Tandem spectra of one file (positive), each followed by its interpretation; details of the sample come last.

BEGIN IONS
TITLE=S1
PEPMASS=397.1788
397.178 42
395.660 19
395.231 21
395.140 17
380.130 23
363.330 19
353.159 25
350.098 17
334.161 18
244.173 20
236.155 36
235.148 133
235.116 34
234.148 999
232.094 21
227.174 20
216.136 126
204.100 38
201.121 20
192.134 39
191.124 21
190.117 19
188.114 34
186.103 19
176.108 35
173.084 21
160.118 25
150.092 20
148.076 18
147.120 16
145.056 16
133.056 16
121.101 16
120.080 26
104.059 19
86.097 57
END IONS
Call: Tentative composition C19H29N2O5S+. Estimated probability 0.81. Retention 3.3 min.
Peak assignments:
86.097 C5H12N+
216.136 C14H18NO+ (C5H11NO4S lost)
397.178 C19H29N2O5S+ (precursor)

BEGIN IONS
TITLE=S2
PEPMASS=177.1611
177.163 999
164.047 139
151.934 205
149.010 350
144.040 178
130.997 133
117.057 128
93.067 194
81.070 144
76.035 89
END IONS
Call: The ion is C13H21+. May be an in-source fragment. Retention 3.8 min.

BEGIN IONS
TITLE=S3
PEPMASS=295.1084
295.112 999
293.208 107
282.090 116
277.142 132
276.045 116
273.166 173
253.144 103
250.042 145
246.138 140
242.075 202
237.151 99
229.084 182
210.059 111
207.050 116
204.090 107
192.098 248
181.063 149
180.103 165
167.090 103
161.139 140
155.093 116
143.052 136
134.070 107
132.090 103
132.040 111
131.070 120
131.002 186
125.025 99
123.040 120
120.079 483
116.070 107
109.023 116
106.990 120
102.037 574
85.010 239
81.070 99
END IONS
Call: C14H19N2O3S+; most likely C14H18N2O3S as [M+H]+. No structure assigned. Likely class: Carboxylic acids and derivatives. A better scan would help confirm this. Estimated probability 0.86. Retention 3.2 min.
Possible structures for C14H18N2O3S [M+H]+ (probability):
CC1NC(C(=O)NC(Cc2ccccc2)C(=O)O)CS1 18%
none of these 82%
Peak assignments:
81.070 C6H9+
85.010 C4H5S+
102.037 C4H8NS+ (C10H11NO3 lost)
116.070 C5H10NO2+ (C9H9NOS lost)
120.079 C8H10N+ (C6H9NO3S lost)
125.025 C3H9O3S+ (C11H10N2 lost)
131.070 C6H11O3+ (C8H8N2S lost)
143.052 C7H11OS+ (C7H8N2O2 lost)
229.084 C14H13O3+ (H6N2S lost)
295.112 C14H19N2O3S+ (precursor)

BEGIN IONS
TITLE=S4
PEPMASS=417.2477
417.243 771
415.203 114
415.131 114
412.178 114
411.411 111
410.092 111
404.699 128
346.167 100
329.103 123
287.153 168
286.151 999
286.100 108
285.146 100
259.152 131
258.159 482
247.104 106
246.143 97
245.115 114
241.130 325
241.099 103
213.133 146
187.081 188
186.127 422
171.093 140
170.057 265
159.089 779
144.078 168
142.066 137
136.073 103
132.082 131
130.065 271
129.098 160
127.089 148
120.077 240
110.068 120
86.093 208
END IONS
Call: Tentative composition C22H33N4O4+. Estimated probability 0.58. Retention 3.5 min.
Possible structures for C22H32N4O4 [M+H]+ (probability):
CC(C)CC(NC(=O)C(NC(=O)C(N)Cc1c[nH]c2ccccc12)C(C)C)C(=O)O 14%
CCC(C)C(NC(=O)C(Cc1c[nH]c2ccccc12)NC(=O)C(N)C(C)C)C(=O)O 9%
CCC(C)C(NC(=O)C(NC(=O)C(N)Cc1c[nH]c2ccccc12)C(C)C)C(=O)O 8%
CC(C)CC(NC(=O)C(Cc1c[nH]c2ccccc12)NC(=O)C(N)C(C)C)C(=O)O 7%
none of these 62%
Peak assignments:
130.065 C9H8N+
159.089 C10H11N2+
186.127 C13H16N+
187.081 C6H11N4O3+
213.133 C9H17N4O2+
241.099 C19H13+ (C3H20N4O4 lost)
245.115 C15H17O3+ (C7H16N4O lost)
246.143 C10H20N3O4+ (C12H13N lost)
247.104 C13H15N2O3+ (C9H18N2O lost)
258.159 C15H20N3O+ (C7H13NO3 lost)
259.152 C14H19N4O+ (C8H14O3 lost)
285.146 C18H21O3+ (C4H12N4O lost)
286.151 C16H20N3O2+ (C6H13NO2 lost)
417.243 C22H33N4O4+ (precursor)

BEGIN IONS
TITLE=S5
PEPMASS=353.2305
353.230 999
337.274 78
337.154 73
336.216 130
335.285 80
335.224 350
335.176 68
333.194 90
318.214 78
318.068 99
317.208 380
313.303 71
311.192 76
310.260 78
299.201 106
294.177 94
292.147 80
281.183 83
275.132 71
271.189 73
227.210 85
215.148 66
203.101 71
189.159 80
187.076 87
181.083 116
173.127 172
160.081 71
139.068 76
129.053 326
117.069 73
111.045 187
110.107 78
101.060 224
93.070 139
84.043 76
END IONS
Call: C20H33O5+; most likely C20H32O5 as [M+H]+. No structure assigned. Retention 4.2 min.

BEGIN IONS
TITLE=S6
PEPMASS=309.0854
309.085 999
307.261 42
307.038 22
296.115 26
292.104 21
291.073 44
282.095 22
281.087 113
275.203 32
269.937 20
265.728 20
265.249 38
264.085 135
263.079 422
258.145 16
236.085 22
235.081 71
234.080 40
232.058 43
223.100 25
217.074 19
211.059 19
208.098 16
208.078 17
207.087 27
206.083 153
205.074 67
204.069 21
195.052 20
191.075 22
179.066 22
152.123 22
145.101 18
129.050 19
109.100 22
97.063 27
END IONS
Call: Likely Flazin, O=C(O)c1cc2c([nH]c3ccccc32)c(-c2ccc(CO)o2)n1 (C17H12N2O4, [M+H]+). Likely class: Harmala alkaloids. Estimated probability 0.78. Retention 3.9 min.
Possible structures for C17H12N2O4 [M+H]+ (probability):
Flazin, O=C(O)c1cc2c([nH]c3ccccc32)c(-c2ccc(CO)o2)n1 78%
none of these 22%
Peak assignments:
205.074 C14H9N2+ (C3H4O4 lost)
217.074 C15H9N2+ (C2H4O4 lost)
232.058 C12H10NO4+ (C5H3N lost)
263.079 C16H11N2O2+ (CH2O2 lost)
281.087 C16H13N2O3+ (CO lost)
291.073 C17H11N2O3+ (H2O lost)
309.085 C17H13N2O4+ (precursor)

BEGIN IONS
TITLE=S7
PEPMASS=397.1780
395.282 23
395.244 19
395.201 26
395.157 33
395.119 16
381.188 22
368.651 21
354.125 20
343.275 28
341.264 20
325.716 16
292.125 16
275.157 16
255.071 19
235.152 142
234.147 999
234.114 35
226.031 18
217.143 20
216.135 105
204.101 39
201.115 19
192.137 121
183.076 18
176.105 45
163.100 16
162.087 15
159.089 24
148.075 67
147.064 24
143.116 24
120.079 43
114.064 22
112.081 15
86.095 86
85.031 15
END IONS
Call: Tentative composition C19H29N2O5S+. Likely class: Carboxylic acids and derivatives. Estimated probability 0.81. Retention 3.3 min.
Peak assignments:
86.095 C5H12N+
120.079 C8H10N+
148.075 C9H10NO+
176.105 C11H14NO+
192.137 C12H18NO+
216.135 C14H18NO+ (C5H11NO4S lost)
234.147 C14H20NO2+ (C5H9NO3S lost)

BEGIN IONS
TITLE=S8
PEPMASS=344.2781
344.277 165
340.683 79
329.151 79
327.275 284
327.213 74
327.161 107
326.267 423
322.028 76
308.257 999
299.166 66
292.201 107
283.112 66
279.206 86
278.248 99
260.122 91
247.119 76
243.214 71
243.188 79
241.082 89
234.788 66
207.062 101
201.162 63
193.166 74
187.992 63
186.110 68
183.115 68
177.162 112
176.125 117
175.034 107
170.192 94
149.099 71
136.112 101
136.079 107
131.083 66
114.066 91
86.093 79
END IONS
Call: Tentative composition C19H38NO4+. Estimated probability 0.84. Retention 4.1 min.
Peak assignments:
131.083 C10H11+
136.112 C9H14N+
176.125 C8H18NO3+ (C11H20O lost)
177.162 C13H21+ (C6H17NO4 lost)
183.115 C14H15+ (C5H23NO4 lost)
186.110 C9H16NO3+ (C10H22O lost)
278.248 C18H32NO+ (CH6O3 lost)
308.257 C19H34NO2+ (2 H2O lost)
326.267 C19H36NO3+ (H2O lost)
344.277 C19H38NO4+ (precursor)

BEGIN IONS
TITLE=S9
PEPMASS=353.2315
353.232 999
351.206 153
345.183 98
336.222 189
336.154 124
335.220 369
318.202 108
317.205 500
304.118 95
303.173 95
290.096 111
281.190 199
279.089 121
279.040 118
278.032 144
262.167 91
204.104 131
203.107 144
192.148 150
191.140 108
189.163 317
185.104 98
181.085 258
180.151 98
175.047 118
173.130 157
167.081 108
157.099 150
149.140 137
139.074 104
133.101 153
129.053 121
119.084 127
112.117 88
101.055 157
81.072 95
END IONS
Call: Tentative composition C20H33O5+. Retention 4.1 min.

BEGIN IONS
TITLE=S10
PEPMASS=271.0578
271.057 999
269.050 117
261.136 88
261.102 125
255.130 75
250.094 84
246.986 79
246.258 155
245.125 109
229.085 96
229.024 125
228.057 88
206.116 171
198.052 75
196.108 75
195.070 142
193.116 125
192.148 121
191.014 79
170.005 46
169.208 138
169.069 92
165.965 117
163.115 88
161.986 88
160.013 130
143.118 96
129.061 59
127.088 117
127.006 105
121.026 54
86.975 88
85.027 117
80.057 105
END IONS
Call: Tentative composition C15H11O5+. A better scan would help confirm this. Some main peaks are unassigned, so the spectrum may be mixed. Retention 3.4 min.

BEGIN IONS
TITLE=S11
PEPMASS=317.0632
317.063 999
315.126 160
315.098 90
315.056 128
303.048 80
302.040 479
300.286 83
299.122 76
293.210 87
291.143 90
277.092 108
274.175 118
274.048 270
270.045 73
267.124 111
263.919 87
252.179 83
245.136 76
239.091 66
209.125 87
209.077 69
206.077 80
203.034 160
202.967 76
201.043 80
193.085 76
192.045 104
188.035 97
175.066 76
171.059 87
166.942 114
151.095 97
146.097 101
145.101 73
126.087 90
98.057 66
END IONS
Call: Tentative composition C16H13O7+. Retention 4.0 min.

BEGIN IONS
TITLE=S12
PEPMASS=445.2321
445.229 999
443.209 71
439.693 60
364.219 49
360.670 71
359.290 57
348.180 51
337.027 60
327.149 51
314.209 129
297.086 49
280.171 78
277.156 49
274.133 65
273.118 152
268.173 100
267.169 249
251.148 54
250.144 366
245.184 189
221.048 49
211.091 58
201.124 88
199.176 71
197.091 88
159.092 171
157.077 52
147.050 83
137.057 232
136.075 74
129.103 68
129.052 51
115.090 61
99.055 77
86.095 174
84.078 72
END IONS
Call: C24H33N2O6+; most likely C24H32N2O6 as [M+H]+. No structure assigned. A better scan would help confirm this. Estimated probability 0.70. Retention 3.4 min.
Possible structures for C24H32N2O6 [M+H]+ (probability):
JBIR-94, COc1cc(CCC(=O)NCCCCNC(=O)CCc2ccc(O)c(OC)c2)ccc1O 24%
none of these 76%
Peak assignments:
86.095 C5H12N+
99.055 C4H7N2O+
129.103 C6H13N2O+
136.075 C8H10NO+
159.092 C10H11N2+
197.091 C9H13N2O3+
211.091 C6H15N2O6+
245.184 C12H25N2O3+
314.209 C20H28NO2+ (C4H5NO4 lost)
348.180 C19H26NO5+ (C5H7NO lost)
445.229 C24H33N2O6+ (precursor)

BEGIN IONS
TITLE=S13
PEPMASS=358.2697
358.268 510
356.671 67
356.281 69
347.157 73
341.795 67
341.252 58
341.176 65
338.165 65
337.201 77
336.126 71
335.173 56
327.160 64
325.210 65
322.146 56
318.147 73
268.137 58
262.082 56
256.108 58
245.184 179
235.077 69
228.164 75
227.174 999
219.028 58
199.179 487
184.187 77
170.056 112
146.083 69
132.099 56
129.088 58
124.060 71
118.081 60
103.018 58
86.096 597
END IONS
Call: C18H36N3O4+; most likely C18H35N3O4 as [M+H]+. No structure assigned. A better scan would help confirm this. Estimated probability 0.93. Retention 3.3 min.
Peak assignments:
86.096 C5H12N+
124.060 C3H10NO4+
199.179 C11H23N2O+ (C7H13NO3 lost)
227.174 C12H23N2O2+ (C6H13NO2 lost)
245.184 C12H25N2O3+ (C6H11NO lost)
358.268 C18H36N3O4+ (precursor)

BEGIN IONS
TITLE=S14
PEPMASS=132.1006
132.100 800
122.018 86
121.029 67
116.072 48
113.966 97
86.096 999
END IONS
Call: C6H14NO2+; most likely C6H13NO2 as [M+H]+. No structure assigned. Likely class: Carboxylic acids and derivatives. Estimated probability 0.86. Retention 3.3 min.
Possible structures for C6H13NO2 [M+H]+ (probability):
Isoleucine, CCC(C)C(N)C(=O)O 16%
Leucine, CC(C)CC(N)C(=O)O 5%
none of these 79%
Peak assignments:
86.096 C5H12N+ (CH2O2 lost)
132.100 C6H14NO2+ (precursor)

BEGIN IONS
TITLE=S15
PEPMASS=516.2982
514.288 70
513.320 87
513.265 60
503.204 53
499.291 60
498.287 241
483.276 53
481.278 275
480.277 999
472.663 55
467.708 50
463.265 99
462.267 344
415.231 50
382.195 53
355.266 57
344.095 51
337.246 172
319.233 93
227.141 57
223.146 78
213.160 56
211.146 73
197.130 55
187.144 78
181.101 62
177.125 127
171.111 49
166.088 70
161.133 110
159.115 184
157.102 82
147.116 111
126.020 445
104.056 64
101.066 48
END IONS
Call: [M+H]+ of C26H45NO7S; best candidate, uncertain: taurohyocholic acid, CC(CCC(=O)NCCS(=O)(=O)O)C1CCC2C3C(O)C(O)C4CC(O)CCC4(C)C3CCC12C. Likely class: Steroids and steroid derivatives. Estimated probability 0.53. Retention 4.1 min.
Possible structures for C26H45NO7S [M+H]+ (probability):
taurohyocholic acid, CC(CCC(=O)NCCS(=O)(=O)O)C1CCC2C3C(O)C(O)C4CC(O)CCC4(C)C3CCC12C 53%
CC(CCC(=O)NCCS(=O)(=O)O)C1CCC2C3CC(O)C4CC(O)CCC4(C)C3CC(O)C12C 7%
CC(CCC(=O)NCCS(=O)(=O)O)C1CCC2C3(O)CCC4CC(O)CCC4(C)C3CC(O)C12C 5%
none of these 35%
Peak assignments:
126.020 C2H8NO3S+
147.116 C11H15+
157.102 C9H17S+
159.115 C12H15+
161.133 C12H17+
166.088 C6H16NO2S+
177.125 C12H17O+
197.130 C15H17+
211.146 C16H19+
213.160 C16H21+
223.146 C17H19+
227.141 C16H19O+
355.266 C21H39O2S+ (C5H7NO5 lost)
415.231 C25H35O3S+ (CH11NO4 lost)
462.267 C26H40NO4S+ (3 H2O lost)
463.265 C23H43O7S+ (C3H3N lost)
480.277 C26H42NO5S+ (2 H2O lost)
498.287 C26H44NO6S+ (H2O lost)

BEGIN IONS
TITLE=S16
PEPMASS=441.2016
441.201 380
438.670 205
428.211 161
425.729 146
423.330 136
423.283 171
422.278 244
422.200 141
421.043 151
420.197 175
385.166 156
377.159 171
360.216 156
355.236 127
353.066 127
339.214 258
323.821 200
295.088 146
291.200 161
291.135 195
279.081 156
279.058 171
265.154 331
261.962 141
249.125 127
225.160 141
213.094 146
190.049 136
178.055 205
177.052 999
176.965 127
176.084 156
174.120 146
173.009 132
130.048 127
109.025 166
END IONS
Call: The ion is C24H29N2O6+. A better scan would help confirm this. Retention 4.0 min.

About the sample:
Species: Mus musculus
Acquired on: maXis
Study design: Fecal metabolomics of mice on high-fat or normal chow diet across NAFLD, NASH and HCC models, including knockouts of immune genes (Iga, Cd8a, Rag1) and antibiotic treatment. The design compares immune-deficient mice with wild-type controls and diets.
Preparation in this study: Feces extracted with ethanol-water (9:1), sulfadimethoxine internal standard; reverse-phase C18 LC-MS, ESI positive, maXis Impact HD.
Antibiotics: none
Strain: C57Bl/6
Method: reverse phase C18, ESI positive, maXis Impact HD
Extract: ethanol-water (9:1)
Genotype: wild type
Time: 6 months
Material: feces
Treatment: normal chow diet
Study: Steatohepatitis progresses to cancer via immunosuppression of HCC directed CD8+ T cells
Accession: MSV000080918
